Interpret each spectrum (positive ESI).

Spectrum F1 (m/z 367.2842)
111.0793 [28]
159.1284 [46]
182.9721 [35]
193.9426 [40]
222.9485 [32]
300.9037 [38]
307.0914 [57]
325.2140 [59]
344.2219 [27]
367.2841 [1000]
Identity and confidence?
Best ion formula, uncertain: C20H40NaO4+. Another ion of the same compound would help confirm this. It comes off at 444 s.

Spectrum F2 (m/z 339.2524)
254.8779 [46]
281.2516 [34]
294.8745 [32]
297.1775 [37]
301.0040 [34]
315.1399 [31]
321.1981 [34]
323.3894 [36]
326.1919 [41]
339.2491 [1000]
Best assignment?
Best ion formula, uncertain: C18H36NaO4+. Another ion of the same compound would help confirm this. It comes off at 411 s.

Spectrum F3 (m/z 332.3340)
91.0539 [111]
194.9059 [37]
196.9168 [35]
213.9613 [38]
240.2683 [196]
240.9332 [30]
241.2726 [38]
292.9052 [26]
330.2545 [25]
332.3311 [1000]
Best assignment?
[M]+ of C23H42N; a weak lead is Benzyl-dimethyl-tetradecylammonium, CCCCCCCCCCCCCC[N+](C)(C)Cc1ccccc1 or something close to it. It comes off at 376 s.

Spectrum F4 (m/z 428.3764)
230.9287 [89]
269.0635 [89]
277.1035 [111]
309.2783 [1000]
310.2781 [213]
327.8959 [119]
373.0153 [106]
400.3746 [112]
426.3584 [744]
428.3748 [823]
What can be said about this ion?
Best ion formula, uncertain: C25H50NO4+. It comes off at 376 s.

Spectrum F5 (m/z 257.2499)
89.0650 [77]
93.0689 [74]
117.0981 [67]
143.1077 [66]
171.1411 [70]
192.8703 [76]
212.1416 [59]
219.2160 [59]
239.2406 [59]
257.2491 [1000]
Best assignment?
Composition C16H33O2+; not identified further. A better scan would help confirm this. It comes off at 457 s.

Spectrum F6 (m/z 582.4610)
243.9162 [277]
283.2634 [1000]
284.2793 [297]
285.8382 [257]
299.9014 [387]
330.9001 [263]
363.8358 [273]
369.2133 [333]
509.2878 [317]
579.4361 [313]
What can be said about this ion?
Composition C30H64NO9+; not identified further. A better scan would help confirm this. Some main peaks are unassigned, so the spectrum may be mixed. It comes off at 458 s.

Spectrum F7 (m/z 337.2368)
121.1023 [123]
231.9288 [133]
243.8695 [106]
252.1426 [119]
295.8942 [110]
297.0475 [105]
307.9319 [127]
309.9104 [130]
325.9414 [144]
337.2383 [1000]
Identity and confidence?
Best ion formula, uncertain: C20H33O4+. A better scan would help confirm this. It comes off at 387 s.

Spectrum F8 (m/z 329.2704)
103.0395 [132] <C4H7O3+>
121.1012 [191] <C9H13+>
135.1199 [150]
163.1501 [133] <C12H19+>
219.2115 [418] <C16H27+>
237.2211 [940] <C16H29O+ (loss of C3H8O3)>
238.2243 [238]
255.2328 [213] <C16H31O2+ (loss of C3H6O2)>
311.2558 [401] <C19H35O3+ (loss of H2O)>
329.2686 [1000] <C19H37O4+ precursor>
Best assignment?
Probably MG 16:1, C19H36O4, as [M+H]+. It comes off at 401 s.

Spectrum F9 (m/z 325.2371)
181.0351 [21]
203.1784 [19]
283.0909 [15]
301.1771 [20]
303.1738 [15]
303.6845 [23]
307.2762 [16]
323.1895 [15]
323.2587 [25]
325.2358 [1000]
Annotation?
Composition C17H34NaO4+; not identified further. Another ion of the same compound would help confirm this. It comes off at 391 s.

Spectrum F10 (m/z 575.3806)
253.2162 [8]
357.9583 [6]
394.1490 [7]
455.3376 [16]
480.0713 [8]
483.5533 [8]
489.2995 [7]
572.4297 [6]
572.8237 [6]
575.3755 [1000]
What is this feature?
Best ion formula, uncertain: C28H56NaO10+. Another ion of the same compound would help confirm this. It comes off at 377 s.

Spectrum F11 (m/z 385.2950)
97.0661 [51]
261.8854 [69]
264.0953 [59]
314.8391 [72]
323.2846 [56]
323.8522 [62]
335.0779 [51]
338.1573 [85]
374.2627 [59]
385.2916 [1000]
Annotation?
Best ion formula, uncertain: C20H42NaO5+. Another ion of the same compound would help confirm this. It comes off at 403 s.

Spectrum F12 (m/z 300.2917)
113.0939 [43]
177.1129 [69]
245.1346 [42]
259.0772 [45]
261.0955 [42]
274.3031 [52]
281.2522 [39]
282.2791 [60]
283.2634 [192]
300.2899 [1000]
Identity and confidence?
C18H38NO2+; most likely C18H37NO2 as [M+H]+. No structure assigned. It comes off at 407 s.

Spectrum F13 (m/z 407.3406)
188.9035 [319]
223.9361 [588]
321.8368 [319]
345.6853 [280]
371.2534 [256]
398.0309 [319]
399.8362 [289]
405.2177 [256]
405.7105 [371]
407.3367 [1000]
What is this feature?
Best ion formula, uncertain: C22H47O6+. A better scan would help confirm this. Some main peaks are unassigned, so the spectrum may be mixed. It comes off at 401 s.

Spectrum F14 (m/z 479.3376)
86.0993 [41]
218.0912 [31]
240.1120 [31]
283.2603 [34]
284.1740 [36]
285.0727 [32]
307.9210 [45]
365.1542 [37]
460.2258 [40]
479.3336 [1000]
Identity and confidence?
Best ion formula, uncertain: C26H48NaO6+. Another ion of the same compound would help confirm this. It comes off at 442 s.

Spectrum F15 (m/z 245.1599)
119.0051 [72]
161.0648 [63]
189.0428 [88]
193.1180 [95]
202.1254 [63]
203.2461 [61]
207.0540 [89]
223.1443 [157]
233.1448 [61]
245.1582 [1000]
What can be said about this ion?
No annotation. It comes off at 400 s.

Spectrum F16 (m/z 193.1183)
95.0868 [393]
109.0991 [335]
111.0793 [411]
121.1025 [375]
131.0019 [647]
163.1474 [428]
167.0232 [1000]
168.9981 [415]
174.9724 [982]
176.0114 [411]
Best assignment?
No annotation. It comes off at 407 s.

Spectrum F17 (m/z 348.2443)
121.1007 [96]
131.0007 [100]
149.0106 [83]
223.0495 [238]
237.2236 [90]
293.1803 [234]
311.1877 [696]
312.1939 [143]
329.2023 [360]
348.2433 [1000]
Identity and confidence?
Unknown. It comes off at 406 s.

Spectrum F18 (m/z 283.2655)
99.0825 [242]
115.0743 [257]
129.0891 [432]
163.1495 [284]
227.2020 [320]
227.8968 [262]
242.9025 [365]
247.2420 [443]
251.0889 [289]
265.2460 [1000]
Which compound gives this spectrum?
Composition C18H35O2+; not identified further. A better scan would help confirm this. Some main peaks are unassigned, so the spectrum may be mixed. It comes off at 389 s.

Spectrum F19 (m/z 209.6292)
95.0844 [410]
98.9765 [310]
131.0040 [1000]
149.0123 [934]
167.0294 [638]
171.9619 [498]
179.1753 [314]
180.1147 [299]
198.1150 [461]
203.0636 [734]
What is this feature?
Not annotated. It comes off at 391 s.

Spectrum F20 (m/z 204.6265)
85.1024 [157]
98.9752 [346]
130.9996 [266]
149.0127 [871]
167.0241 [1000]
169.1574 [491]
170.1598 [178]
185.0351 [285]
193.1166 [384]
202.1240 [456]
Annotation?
Not annotated. It comes off at 405 s.

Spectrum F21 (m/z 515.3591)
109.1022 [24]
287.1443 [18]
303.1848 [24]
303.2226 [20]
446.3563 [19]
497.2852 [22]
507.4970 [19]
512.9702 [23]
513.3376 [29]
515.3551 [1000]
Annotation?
Best ion formula, uncertain: C26H52NaO8+. Another ion of the same compound would help confirm this. It comes off at 417 s.

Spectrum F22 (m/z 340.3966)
198.2224 [6] <C13H28N+>
200.2369 [46] <C13H30N+>
340.3942 [1000] <C23H50N+ precursor>
What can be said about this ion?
Best ion formula, uncertain: C23H50N+. A better scan would help confirm this. It comes off at 400 s.

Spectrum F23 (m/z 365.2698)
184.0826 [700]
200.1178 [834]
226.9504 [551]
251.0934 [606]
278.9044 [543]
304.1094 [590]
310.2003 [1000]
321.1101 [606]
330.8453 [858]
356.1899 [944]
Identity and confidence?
Best ion formula, uncertain: C20H38NaO4+. Another ion of the same compound would help confirm this. It comes off at 424 s.

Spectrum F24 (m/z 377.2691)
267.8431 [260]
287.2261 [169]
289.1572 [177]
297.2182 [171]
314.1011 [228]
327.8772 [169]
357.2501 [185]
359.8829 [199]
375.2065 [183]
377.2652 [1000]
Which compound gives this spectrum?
Composition C21H38NaO4+; not identified further. Another ion of the same compound would help confirm this. Some main peaks are unassigned, so the spectrum may be mixed. It comes off at 410 s.

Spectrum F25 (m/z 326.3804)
184.2176 [11]
186.2209 [45] <C12H28N+>
187.2240 [6]
301.1624 [9]
303.1859 [6]
326.3777 [1000] <C22H48N+ precursor>
What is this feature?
[M]+ of C22H48N; probably Didecyl-dimethylammonium, CCCCCCCCCC[N+](C)(C)CCCCCCCCCC or a near isomer. It comes off at 392 s.
Chance of each structure for C22H48N [M]+: Didecyl-dimethylammonium, CCCCCCCCCC[N+](C)(C)CCCCCCCCCC 76% | something else 24%

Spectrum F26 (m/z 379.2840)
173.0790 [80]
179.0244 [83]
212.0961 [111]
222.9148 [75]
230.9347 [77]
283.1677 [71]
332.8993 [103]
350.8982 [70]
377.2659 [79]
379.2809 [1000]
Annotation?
Composition C21H40NaO4+; not identified further. Another ion of the same compound would help confirm this. It comes off at 445 s.

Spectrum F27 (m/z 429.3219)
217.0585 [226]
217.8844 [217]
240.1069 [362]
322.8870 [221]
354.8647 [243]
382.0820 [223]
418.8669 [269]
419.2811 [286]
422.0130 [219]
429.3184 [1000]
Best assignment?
Best ion formula, uncertain: C22H46NaO6+. Another ion of the same compound would help confirm this. Some main peaks are unassigned, so the spectrum may be mixed. It comes off at 403 s.

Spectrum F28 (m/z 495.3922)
89.0598 [348] <C4H9O2+>
133.0869 [609] <C6H13O3+>
177.1129 [332] <C8H17O4+>
213.2215 [169] <C14H29O+>
221.1412 [98] <C10H21O5+>
257.2449 [380] <C16H33O2+>
302.2812 [114]
327.2016 [515] <C14H31O8+>
493.2753 [130]
495.3876 [1000] <C26H55O8+ precursor>
Best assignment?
C26H55O8+; most likely C26H54O8 as [M+H]+. No structure assigned. Likely class: Organooxygen compounds. It comes off at 398 s.
Chance of each structure for C26H54O8 [M+H]+: Dodecylheptaglycol, CCCCCCCCCCCCOCCOCCOCCOCCOCCOCCOCCO 38% | CCCCCCCC(CCCC)OCCOCCOCCOCCOCCOCCOCCO 4% | CCCCCCOCCOCCOCCOCCOCCOCCOCCOCCCCCC 4% | CCCCCCCCCCCCC(O)COCCOCCOCCOCCOCCOCCO 3% | CCCCCCCOCCOCCOCCOCCOCCOCCOCCOCCCCC 3% | something else 48%

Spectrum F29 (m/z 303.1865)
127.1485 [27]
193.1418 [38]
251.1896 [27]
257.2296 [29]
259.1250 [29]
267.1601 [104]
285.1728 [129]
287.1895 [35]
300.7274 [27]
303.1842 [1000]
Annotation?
Fragments with one fitting formula: 127.1485 C9H19+. It comes off at 419 s.

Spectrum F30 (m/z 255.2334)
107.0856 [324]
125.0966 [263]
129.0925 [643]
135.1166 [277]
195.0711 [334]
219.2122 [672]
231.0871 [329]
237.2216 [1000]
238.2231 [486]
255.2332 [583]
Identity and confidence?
Best ion formula, uncertain: C16H31O2+. It comes off at 429 s.

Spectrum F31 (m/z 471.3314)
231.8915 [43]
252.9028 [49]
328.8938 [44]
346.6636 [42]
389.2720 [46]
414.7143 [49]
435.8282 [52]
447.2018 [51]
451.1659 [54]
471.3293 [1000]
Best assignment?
Best ion formula, uncertain: C24H48NaO7+. Another ion of the same compound would help confirm this. It comes off at 417 s.

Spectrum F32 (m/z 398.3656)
263.1955 [31]
297.1735 [30]
301.9067 [26]
308.3226 [30]
309.2774 [806] <C20H37O2+ (loss of C4H11NO)>
310.2832 [127]
324.3242 [78] <C21H42NO+ (loss of C3H6O2)>
325.3403 [25]
398.3643 [1000] <C24H48NO3+ precursor>
Best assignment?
Best ion formula, uncertain: C24H48NO3+. A better scan would help confirm this. It comes off at 381 s.

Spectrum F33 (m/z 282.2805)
125.0954 [23] <C8H13O+>
125.1321 [83] <C9H17+>
194.9062 [76]
237.8712 [47]
240.2718 [27]
248.2364 [86] <C17H30N+ (loss of CH6O)>
262.1667 [56]
262.9096 [80]
265.2513 [201] <C18H33O+ (loss of NH3)>
282.2797 [1000] <C18H36NO+ precursor>
Best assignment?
Best ion formula, uncertain: C18H36NO+. It comes off at 435 s.

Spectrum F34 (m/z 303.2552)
95.0804 [113]
109.1000 [258] <C8H13+>
211.2069 [570] <C14H27O+ (loss of C3H8O3)>
229.2127 [131]
283.1624 [228]
284.1623 [179]
285.1868 [151]
285.2412 [1000] <C17H33O3+ (loss of H2O)>
286.2417 [288]
301.1700 [483]
What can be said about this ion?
Tentatively the lipid MG 14:0 (C17H34O4, [M+H]+). It comes off at 392 s.

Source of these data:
Organism: Homo sapiens
Instrument: maXis
Study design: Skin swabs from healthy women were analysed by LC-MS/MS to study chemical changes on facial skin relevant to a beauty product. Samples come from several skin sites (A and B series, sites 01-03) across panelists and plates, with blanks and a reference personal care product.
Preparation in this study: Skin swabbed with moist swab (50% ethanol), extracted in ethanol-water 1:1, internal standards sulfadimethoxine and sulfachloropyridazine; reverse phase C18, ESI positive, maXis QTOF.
Extract: ethanol-water 1:1
Method: C18 reverse phase, ESI positive, maXis
Material: facial skin swab
Clinical group: healthy
Study: Shiseido skin samples
